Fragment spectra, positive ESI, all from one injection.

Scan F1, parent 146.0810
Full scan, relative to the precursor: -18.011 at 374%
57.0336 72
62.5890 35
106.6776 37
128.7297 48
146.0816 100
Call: Ion formula C6H12NO3+; adduct and structure open. A better scan would help confirm this. RT = 18.0 min Energy setting: 50.

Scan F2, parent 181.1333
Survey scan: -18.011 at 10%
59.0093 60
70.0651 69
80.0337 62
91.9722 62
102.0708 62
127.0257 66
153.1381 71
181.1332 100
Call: Best ion formula, uncertain: C10H17N2O+. Much of the strong signal is not assigned to this ion. RT = 17.9 min Energy setting: 50.

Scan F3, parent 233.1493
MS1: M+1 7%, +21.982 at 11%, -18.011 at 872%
74.0601 100 C3H8NO+
86.0965 60 C5H12N+
146.8391 29
221.8556 33
Call: Likely formula C10H20N2O4 ([M+H]+, ion C10H21N2O4+). Estimated probability 0.82. RT = 18.0 min Energy setting: 50.

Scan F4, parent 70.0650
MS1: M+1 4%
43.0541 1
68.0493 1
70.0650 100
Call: Ion formula C4H8N+; adduct and structure open. RT = 17.9 min Energy setting: 50.

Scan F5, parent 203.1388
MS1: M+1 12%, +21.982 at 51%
55.9134 30
86.0964 100 C5H12N+
141.0388 33
Call: Ion formula C9H19N2O3+; adduct and structure open. Estimated probability 0.94. RT = 18.0 min Energy setting: 50.
Chance of each structure for C9H18N2O3 [M+H]+: Leu-ala, CC(C)CC(N)C(=O)NC(C)C(=O)O (42%); Ala-Leu, CC(C)CC(NC(=O)C(C)N)C(=O)O (3%); not listed (55%)

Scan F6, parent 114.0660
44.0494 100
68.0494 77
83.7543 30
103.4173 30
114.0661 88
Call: [M+H]+ of C4H7N3O; best candidate, uncertain: Creatinine, CN1CC(=O)NC1=N. The spectrum may be mixed. RT = 18.0 min Energy setting: 50.

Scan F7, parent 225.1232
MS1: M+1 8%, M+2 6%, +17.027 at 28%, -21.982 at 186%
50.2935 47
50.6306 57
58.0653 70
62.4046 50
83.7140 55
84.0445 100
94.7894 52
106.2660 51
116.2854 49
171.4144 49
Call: Ion formula C11H17N2O3+; adduct and structure open. A better scan would help confirm this. Much of the strong signal is not assigned to this ion. RT = 18.0 min Energy setting: 50.

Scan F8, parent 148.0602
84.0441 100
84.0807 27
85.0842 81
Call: Likely formula C5H9NO4 ([M+H]+, ion C5H10NO4+). The spectrum may be mixed. RT = 18.0 min Energy setting: 50.

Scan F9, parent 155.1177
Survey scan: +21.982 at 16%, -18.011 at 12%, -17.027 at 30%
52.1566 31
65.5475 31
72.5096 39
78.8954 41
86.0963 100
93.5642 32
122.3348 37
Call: Ion formula C8H15N2O+; adduct and structure open. A better scan would help confirm this. Much of the strong signal is not assigned to this ion. RT = 18.0 min Energy setting: 50.

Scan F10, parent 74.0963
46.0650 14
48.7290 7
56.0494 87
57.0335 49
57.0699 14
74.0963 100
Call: Likely formula C4H11N ([M+H]+, ion C4H12N+). The spectrum may be mixed. RT = 18.0 min Energy setting: 50.

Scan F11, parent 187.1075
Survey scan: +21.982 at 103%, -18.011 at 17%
43.5129 23
70.0651 100 C4H8N+
Call: Likely formula C8H14N2O3 ([M+H]+, ion C8H15N2O3+). A better scan would help confirm this. Estimated probability 0.72. RT = 18.0 min Energy setting: 50.
Chance of each structure for C8H14N2O3 [M+H]+: Alanyl-proline, CC(N)C(=O)N1CCCC1C(=O)O (11%); Methyl prolylglycinate, COC(=O)CNC(=O)C1CCCN1 (6%); not listed (83%)

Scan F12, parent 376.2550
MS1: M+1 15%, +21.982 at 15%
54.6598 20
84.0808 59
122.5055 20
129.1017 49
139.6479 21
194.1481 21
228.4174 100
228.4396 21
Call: Likely formula C16H33N5O5 ([M+H]+, ion C16H34N5O5+). Much of the strong signal is not assigned to this ion. RT = 17.9 min Energy setting: 50.

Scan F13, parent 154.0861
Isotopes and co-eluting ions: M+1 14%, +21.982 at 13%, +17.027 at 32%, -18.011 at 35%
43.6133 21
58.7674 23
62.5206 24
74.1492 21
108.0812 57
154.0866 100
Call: Ion formula C8H12NO2+; adduct and structure open. A better scan would help confirm this. RT = 17.9 min Energy setting: 50.

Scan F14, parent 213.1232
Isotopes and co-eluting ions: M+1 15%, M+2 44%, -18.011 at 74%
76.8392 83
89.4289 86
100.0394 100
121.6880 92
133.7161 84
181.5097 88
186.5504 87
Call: Ion formula C10H17N2O3+; adduct and structure open. A better scan would help confirm this. Much of the strong signal is not assigned to this ion. RT = 18.0 min Energy setting: 50.

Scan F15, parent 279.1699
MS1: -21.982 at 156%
86.0964 63 C5H12N+
120.0806 100 C8H10N+
152.0060 42
158.9428 48
236.8187 43
Call: Likely formula C15H22N2O3 ([M+H]+, ion C15H23N2O3+). Estimated probability 0.78. RT = 18.0 min Energy setting: 50.
Chance of each structure for C15H22N2O3 [M+H]+: H-Leu-Phe-OH, CC(C)CC(N)C(=O)NC(Cc1ccccc1)C(=O)O (10%); not listed (90%)

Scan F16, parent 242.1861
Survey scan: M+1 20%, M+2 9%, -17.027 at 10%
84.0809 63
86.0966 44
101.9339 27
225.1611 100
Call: Ion formula C12H24N3O2+; adduct and structure open. A better scan would help confirm this. RT = 17.9 min Energy setting: 50.

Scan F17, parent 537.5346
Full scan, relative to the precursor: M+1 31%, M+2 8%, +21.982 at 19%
57.0616 10
74.3956 11
228.4231 54
281.2949 16 C18H37N2+
282.2795 100 C18H36NO+
Call: Ion formula C34H69N2O2+; adduct and structure open. Estimated probability 0.99. RT = 17.9 min Energy setting: 50.

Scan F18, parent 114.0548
44.0494 100 C2H6N+
68.0494 54 C4H6N+
70.0645 29 C4H8N+
114.0552 51 C5H8NO2+ (precursor)
Call: Likely formula C5H7NO2 ([M+H]+, ion C5H8NO2+). Estimated probability 0.80. The spectrum may be mixed. RT = 17.9 min Energy setting: 50.

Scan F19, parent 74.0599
46.0651 18 C2H8N+
56.0494 79 C3H6N+
57.0334 48 C3H5O+
57.0698 8
68.7393 6
74.0599 100 C3H8NO+ (precursor)
Call: Likely formula C3H7NO ([M+H]+, ion C3H8NO+). Estimated probability 0.89. RT = 17.9 min Energy setting: 50.
Chance of each structure for C3H7NO [M+H]+: Aminoacetone, CC(=O)CN (39%); Propanamide, CCC(N)=O (9%); 2-aminoprop-2-en-1-ol, C=C(N)CO (3%); not listed (49%)

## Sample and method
Acquired on: Thermo Orbitrap Exploris 240
Run type: pooled QC
This injection: material: Bacterial cells
Project: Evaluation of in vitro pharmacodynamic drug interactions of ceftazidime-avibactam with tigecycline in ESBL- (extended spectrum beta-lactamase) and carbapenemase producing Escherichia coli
